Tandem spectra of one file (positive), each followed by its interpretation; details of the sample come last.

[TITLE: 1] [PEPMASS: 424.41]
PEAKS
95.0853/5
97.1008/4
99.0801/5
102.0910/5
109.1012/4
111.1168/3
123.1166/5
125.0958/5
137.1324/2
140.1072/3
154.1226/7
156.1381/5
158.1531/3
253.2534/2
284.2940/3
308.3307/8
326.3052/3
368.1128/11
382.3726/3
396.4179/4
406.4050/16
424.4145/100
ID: Low-mass fragments fit 156.1381 C9H18NO+, 154.1226 C9H16NO+, 140.1072 C8H14NO+, 137.1324 C10H17+, 123.1166 C9H15+, 111.1168 C8H15+, 109.1012 C8H13+, 97.1008 C7H13+, 95.0853 C7H11+. Formula: undetermined. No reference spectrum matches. RT = 2762 s

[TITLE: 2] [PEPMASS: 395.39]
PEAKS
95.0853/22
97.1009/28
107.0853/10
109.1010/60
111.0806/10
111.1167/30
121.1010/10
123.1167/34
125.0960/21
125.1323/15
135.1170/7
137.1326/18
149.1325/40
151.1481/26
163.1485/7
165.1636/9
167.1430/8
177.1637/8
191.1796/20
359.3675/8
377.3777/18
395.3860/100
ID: Low-mass fragments fit 167.1430 C11H19O+, 165.1636 C12H21+, 163.1485 C12H19+, 151.1481 C11H19+, 149.1325 C11H17+, 137.1326 C10H17+, 135.1170 C10H15+, 125.1323 C9H17+, 125.0960 C8H13O+, 123.1167 C9H15+, 121.1010 C9H13+, 111.1167 C8H15+, 111.0806 C7H11O+, 109.1010 C8H13+, 107.0853 C8H11+, 97.1009 C7H13+, 95.0853 C7H11+. Formula: undetermined. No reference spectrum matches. RT = 2724 s

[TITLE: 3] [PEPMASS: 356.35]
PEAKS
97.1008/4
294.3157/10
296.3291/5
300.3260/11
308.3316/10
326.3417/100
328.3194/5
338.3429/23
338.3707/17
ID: Formula: undetermined. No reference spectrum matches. RT = 2679 s

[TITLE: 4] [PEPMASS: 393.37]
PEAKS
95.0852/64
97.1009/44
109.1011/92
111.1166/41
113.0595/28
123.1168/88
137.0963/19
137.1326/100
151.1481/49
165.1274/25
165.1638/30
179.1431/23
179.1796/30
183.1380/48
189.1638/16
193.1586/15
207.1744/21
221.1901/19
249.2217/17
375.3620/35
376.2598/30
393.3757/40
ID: Low-mass fragments fit 165.1638 C12H21+, 165.1274 C11H17O+, 151.1481 C11H19+, 137.1326 C10H17+, 137.0963 C9H13O+, 123.1168 C9H15+, 111.1166 C8H15+, 109.1011 C8H13+, 97.1009 C7H13+, 95.0852 C7H11+. Formula: undetermined. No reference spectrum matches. RT = 2756 s

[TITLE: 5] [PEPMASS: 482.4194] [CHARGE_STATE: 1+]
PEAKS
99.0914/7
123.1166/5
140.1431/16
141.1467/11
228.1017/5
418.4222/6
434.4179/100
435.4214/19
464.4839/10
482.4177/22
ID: Low-mass fragments fit 140.1431 C9H18N+, 123.1166 C9H15+, 99.0914 C5H11N2+. Formula: undetermined. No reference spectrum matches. RT = 2719 s

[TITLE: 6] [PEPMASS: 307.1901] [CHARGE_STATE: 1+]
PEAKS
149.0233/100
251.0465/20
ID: Formula: undetermined. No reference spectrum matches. RT = 2660 s

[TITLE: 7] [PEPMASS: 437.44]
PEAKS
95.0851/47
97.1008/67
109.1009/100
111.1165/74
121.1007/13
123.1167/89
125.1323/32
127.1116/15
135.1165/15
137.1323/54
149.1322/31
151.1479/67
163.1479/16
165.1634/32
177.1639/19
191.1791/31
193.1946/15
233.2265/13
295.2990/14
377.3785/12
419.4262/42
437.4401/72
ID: Low-mass fragments fit 165.1634 C12H21+, 163.1479 C12H19+, 151.1479 C11H19+, 149.1322 C11H17+, 137.1323 C10H17+, 135.1165 C10H15+, 127.1116 C8H15O+, 125.1323 C9H17+, 123.1167 C9H15+, 121.1007 C9H13+, 111.1165 C8H15+, 109.1009 C8H13+, 97.1008 C7H13+, 95.0851 C7H11+. Formula: undetermined. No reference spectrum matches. RT = 2751 s

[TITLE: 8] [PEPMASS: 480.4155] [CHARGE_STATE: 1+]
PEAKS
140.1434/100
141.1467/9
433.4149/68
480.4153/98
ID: Low-mass fragments fit 140.1434 C9H18N+. Formula: undetermined. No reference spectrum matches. RT = 2732 s

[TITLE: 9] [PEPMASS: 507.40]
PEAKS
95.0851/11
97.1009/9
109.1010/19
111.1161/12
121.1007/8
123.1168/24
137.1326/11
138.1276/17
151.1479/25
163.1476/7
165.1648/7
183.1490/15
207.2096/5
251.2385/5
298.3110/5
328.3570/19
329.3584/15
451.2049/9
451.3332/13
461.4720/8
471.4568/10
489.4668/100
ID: Low-mass fragments fit 163.1476 C12H19+, 151.1479 C11H19+, 138.1276 C9H16N+, 137.1326 C10H17+, 123.1168 C9H15+, 121.1007 C9H13+, 111.1161 C8H15+, 109.1010 C8H13+, 97.1009 C7H13+, 95.0851 C7H11+. Formula: undetermined. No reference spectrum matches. RT = 2677 s

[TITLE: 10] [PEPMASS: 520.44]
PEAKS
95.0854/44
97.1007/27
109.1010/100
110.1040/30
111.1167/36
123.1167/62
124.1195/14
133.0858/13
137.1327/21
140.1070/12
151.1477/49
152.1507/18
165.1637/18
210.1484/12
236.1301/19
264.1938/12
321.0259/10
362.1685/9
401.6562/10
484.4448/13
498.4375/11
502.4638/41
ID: Low-mass fragments fit 165.1637 C12H21+, 151.1477 C11H19+, 140.1070 C8H14NO+, 137.1327 C10H17+, 133.0858 C6H13O3+, 123.1167 C9H15+, 111.1167 C8H15+, 109.1010 C8H13+, 97.1007 C7H13+, 95.0854 C7H11+. Formula: undetermined. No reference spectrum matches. RT = 2681 s

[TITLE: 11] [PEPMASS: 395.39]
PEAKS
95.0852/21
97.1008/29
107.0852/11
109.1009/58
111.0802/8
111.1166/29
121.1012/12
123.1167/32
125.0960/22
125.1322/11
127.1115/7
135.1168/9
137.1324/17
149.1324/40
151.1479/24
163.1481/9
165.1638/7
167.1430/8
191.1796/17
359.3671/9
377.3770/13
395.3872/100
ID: Low-mass fragments fit 167.1430 C11H19O+, 165.1638 C12H21+, 163.1481 C12H19+, 151.1479 C11H19+, 149.1324 C11H17+, 137.1324 C10H17+, 135.1168 C10H15+, 125.1322 C9H17+, 125.0960 C8H13O+, 123.1167 C9H15+, 121.1012 C9H13+, 111.1166 C8H15+, 109.1009 C8H13+, 107.0852 C8H11+, 97.1008 C7H13+, 95.0852 C7H11+. Formula: undetermined. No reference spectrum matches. RT = 2657 s

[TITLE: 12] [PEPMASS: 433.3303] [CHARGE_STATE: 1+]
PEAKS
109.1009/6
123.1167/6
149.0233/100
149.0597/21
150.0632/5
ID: Low-mass fragments fit 123.1167 C9H15+, 109.1009 C8H13+. Formula: undetermined. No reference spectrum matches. RT = 2714 s

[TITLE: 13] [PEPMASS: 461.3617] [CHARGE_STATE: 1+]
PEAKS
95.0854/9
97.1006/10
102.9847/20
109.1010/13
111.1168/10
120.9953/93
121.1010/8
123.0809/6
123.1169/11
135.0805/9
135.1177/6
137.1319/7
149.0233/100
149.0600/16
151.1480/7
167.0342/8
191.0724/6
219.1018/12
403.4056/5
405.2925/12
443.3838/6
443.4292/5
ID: Low-mass fragments fit 151.1480 C11H19+, 137.1319 C10H17+, 135.0805 C9H11O+, 123.1169 C9H15+, 123.0809 C8H11O+, 121.1010 C9H13+, 111.1168 C8H15+, 109.1010 C8H13+, 97.1006 C7H13+, 95.0854 C7H11+. Formula: undetermined. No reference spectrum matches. RT = 2758 s

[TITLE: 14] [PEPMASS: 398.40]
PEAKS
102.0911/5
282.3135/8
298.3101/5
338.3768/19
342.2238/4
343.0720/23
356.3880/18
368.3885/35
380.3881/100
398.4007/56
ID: Formula: undetermined. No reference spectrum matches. RT = 2672 s

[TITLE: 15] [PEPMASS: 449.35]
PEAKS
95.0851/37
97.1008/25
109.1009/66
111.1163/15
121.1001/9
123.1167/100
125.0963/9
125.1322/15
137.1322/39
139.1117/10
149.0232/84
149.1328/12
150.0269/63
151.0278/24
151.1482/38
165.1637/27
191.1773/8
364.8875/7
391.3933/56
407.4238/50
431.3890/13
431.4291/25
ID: Low-mass fragments fit 165.1637 C12H21+, 151.1482 C11H19+, 149.1328 C11H17+, 139.1117 C9H15O+, 137.1322 C10H17+, 125.1322 C9H17+, 125.0963 C8H13O+, 123.1167 C9H15+, 111.1163 C8H15+, 109.1009 C8H13+, 97.1008 C7H13+, 95.0851 C7H11+. Formula: undetermined. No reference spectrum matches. RT = 2753 s

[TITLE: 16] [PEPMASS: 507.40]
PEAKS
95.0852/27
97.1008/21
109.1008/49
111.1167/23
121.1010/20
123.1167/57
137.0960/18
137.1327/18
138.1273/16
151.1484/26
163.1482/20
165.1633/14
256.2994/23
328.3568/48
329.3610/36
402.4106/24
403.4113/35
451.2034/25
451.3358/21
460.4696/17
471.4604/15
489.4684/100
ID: Low-mass fragments fit 165.1633 C12H21+, 163.1482 C12H19+, 151.1484 C11H19+, 138.1273 C9H16N+, 137.1327 C10H17+, 137.0960 C9H13O+, 123.1167 C9H15+, 121.1010 C9H13+, 111.1167 C8H15+, 109.1008 C8H13+, 97.1008 C7H13+, 95.0852 C7H11+. Formula: undetermined. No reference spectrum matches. RT = 2743 s

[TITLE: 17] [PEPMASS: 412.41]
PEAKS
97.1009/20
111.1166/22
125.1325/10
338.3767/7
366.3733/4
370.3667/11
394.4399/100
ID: Low-mass fragments fit 125.1325 C9H17+, 111.1166 C8H15+, 97.1009 C7H13+. Formula: undetermined. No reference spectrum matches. RT = 2711 s

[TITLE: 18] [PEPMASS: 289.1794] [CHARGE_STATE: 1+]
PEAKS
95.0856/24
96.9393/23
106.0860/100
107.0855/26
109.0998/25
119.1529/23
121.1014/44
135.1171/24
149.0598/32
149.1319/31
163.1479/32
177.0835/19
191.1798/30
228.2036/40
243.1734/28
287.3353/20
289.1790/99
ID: Low-mass fragments fit 163.1479 C12H19+, 149.1319 C11H17+, 135.1171 C10H15+, 121.1014 C9H13+, 107.0855 C8H11+, 95.0856 C7H11+. Formula: undetermined. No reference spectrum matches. RT = 2760 s

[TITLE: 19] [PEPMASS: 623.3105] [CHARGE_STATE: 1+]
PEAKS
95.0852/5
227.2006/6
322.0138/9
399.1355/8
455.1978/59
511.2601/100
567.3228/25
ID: Low-mass fragments fit 95.0852 C7H11+. Formula: undetermined. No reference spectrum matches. RT = 2669 s

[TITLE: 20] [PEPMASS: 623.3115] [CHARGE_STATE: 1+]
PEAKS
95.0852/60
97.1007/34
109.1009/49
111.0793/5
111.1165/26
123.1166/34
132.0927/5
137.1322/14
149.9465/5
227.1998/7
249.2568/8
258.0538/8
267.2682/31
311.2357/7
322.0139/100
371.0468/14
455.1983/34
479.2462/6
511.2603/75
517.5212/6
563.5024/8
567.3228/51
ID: Low-mass fragments fit 137.1322 C10H17+, 123.1166 C9H15+, 111.1165 C8H15+, 109.1009 C8H13+, 97.1007 C7H13+, 95.0852 C7H11+. Formula: undetermined. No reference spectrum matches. RT = 2731 s

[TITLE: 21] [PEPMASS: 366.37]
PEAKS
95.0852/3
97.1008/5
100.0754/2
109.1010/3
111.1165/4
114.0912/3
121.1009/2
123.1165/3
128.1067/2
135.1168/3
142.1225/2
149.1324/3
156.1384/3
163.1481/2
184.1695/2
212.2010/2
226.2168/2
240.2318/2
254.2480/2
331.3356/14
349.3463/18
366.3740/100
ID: Low-mass fragments fit 163.1481 C12H19+, 156.1384 C9H18NO+, 149.1324 C11H17+, 135.1168 C10H15+, 123.1165 C9H15+, 121.1009 C9H13+, 111.1165 C8H15+, 109.1010 C8H13+, 97.1008 C7H13+, 95.0852 C7H11+. Formula: undetermined. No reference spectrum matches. RT = 2720 s

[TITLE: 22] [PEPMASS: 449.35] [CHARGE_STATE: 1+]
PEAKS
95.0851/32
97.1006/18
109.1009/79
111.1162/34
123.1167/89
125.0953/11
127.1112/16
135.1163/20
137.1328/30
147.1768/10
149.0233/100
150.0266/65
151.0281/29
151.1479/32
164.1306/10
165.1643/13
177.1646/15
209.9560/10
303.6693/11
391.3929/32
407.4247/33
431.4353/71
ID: Low-mass fragments fit 165.1643 C12H21+, 151.1479 C11H19+, 137.1328 C10H17+, 135.1163 C10H15+, 123.1167 C9H15+, 111.1162 C8H15+, 109.1009 C8H13+, 97.1006 C7H13+, 95.0851 C7H11+. Formula: undetermined. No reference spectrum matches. RT = 2690 s

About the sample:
Sample origin: Homo sapiens
Instrument: LTQ Orbitrap Velos
Sample: time: 48 h; treatment: icMERS-CoV infection; method: lipidomics, positive mode, HSS T3 column, LTQ Orbitrap Velos; extract: MPLEx chloroform phase (lipids); material: primary human microvascular endothelial cells
Project: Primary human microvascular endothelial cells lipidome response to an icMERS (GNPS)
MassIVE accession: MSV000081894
